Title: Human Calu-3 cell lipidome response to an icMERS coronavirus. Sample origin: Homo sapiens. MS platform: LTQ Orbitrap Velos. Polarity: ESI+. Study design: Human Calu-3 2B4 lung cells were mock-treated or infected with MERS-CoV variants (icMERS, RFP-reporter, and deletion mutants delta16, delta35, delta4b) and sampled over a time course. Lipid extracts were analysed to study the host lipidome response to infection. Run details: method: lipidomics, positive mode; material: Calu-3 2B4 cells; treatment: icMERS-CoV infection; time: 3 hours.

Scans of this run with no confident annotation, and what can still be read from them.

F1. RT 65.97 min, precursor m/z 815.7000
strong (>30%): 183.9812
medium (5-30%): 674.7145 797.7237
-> Tentative composition C47H96N2O6P+.

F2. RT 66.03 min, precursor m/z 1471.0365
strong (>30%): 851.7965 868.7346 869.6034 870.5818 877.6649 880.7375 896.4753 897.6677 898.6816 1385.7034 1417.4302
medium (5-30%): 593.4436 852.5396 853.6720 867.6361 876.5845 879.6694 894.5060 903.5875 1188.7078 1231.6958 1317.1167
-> Tentative composition C81H150NO17P2+. Much of the strong signal is not assigned to this ion.

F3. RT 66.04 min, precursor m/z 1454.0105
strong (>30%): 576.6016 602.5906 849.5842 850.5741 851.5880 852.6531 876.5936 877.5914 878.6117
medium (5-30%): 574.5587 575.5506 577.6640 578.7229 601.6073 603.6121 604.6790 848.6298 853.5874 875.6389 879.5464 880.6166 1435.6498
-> Tentative composition C81H147O17P2+. Another ion of the same compound would help confirm this. Much of the strong signal is not assigned to this ion.

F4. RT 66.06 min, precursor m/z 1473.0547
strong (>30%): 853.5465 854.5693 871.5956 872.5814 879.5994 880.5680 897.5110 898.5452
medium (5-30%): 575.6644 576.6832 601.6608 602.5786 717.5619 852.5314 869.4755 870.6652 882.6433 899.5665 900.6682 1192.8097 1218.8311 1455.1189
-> Tentative composition C81H152NO17P2+. A better scan would help confirm this. Much of the strong signal is not assigned to this ion.

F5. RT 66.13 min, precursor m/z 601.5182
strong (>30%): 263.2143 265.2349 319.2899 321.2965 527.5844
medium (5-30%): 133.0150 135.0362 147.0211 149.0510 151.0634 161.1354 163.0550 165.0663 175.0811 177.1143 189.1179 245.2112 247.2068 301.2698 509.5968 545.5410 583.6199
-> Tentative composition C39H69O4+. Much of the strong signal is not assigned to this ion.

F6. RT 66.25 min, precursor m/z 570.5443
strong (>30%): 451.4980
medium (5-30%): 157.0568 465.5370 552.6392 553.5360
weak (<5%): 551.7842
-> The ion is C35H72NO4+. A better scan would help confirm this.

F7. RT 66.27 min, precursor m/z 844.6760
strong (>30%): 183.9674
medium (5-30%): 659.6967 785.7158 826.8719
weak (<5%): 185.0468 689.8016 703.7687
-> Tentative composition C48H95NO8P+. A better scan would help confirm this. Much of the strong signal is not assigned to this ion.

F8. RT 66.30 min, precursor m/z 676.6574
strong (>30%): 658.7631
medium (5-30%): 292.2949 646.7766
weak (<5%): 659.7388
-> Likely inorganic or metal-containing ion. Estimated probability 0.80.

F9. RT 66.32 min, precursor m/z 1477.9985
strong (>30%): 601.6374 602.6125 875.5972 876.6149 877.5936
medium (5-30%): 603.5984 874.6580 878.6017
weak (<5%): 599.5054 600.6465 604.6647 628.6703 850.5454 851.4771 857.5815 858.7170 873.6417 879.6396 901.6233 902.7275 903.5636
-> Tentative composition C81H148NaO17P2+. A better scan would help confirm this. Much of the strong signal is not assigned to this ion.

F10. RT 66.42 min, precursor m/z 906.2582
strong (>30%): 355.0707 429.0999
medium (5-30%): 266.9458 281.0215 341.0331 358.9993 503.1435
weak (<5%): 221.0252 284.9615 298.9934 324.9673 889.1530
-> Likely siloxane background ion. A better scan would help confirm this. Estimated probability 0.93.

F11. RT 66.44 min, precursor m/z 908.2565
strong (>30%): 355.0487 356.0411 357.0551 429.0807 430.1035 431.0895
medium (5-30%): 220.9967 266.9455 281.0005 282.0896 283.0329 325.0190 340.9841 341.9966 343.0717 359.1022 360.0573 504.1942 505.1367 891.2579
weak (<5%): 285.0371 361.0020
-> Likely siloxane background ion. A better scan would help confirm this. Estimated probability 0.93.

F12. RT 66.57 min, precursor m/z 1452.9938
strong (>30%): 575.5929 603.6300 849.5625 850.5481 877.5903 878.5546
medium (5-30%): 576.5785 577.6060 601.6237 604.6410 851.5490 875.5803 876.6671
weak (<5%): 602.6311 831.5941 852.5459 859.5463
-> Tentative composition C79H146NaO17P2+. The selected precursor is its M+1 isotope peak.

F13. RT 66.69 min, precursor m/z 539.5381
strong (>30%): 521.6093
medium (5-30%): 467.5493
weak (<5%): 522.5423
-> Tentative composition C35H71O3+. Another ion of the same compound would help confirm this. Much of the strong signal is not assigned to this ion.

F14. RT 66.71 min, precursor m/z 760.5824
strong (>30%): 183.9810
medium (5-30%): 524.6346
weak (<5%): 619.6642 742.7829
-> Tentative composition C42H83NO8P+. A better scan would help confirm this.

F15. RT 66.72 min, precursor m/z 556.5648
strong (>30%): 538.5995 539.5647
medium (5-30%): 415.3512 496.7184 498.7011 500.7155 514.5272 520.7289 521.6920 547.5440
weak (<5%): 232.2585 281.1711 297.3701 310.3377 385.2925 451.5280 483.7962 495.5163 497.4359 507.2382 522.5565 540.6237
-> Tentative composition C35H74NO3+. Estimated probability 0.55.

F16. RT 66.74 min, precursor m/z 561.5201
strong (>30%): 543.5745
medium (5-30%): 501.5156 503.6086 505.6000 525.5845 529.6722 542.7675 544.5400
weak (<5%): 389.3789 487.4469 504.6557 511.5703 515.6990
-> Likely inorganic or metal-containing ion. Estimated probability 0.65.

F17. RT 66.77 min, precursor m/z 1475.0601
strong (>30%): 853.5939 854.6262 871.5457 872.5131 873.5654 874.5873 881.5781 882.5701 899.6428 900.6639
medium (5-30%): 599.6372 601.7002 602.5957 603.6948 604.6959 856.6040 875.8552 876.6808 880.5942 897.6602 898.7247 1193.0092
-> Tentative composition C81H152NO17P2+. The selected precursor is its M+2 isotope peak.

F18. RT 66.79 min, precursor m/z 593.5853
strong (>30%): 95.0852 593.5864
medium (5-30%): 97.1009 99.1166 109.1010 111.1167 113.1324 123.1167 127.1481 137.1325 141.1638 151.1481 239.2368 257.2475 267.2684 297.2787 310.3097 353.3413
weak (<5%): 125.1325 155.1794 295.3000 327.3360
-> Tentative composition C39H77O3+. A better scan would help confirm this. Estimated probability 0.68.
Assigned peaks: m/z 95.0852 C7H11+; m/z 97.1009 C7H13+; m/z 99.1166 C7H15+; m/z 109.1010 C8H13+; m/z 111.1167 C8H15+; m/z 113.1324 C8H17+; m/z 123.1167 C9H15+; m/z 125.1325 C9H17+; m/z 127.1481 C9H19+; m/z 137.1325 C10H17+; m/z 141.1638 C10H21+; m/z 151.1481 C11H19+; m/z 155.1794 C11H23+; m/z 239.2368 C16H31O+; m/z 257.2475 C16H33O2+; m/z 267.2684 C18H35O+; m/z 295.3000 C20H39O+; m/z 297.2787 C19H37O2+; m/z 353.3413 C23H45O2+; m/z 593.5864 C39H77O3+ (precursor)

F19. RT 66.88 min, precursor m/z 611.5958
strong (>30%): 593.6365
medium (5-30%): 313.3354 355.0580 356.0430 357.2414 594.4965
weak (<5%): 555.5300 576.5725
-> Tentative composition C39H79O4+. A better scan would help confirm this. Much of the strong signal is not assigned to this ion.

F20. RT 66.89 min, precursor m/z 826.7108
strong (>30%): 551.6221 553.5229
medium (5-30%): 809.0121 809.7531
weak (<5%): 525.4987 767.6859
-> The ion is C49H96NO8+. A better scan would help confirm this.

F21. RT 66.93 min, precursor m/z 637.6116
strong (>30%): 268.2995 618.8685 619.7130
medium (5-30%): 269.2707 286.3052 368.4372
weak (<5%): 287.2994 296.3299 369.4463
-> Likely inorganic or metal-containing ion. A better scan would help confirm this. Estimated probability 0.78.

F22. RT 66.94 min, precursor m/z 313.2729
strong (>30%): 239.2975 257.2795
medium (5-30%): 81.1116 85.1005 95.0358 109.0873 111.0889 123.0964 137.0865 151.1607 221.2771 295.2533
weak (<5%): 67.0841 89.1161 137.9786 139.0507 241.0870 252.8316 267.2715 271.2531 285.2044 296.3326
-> Tentative composition C19H37O3+. A better scan would help confirm this. Much of the strong signal is not assigned to this ion.
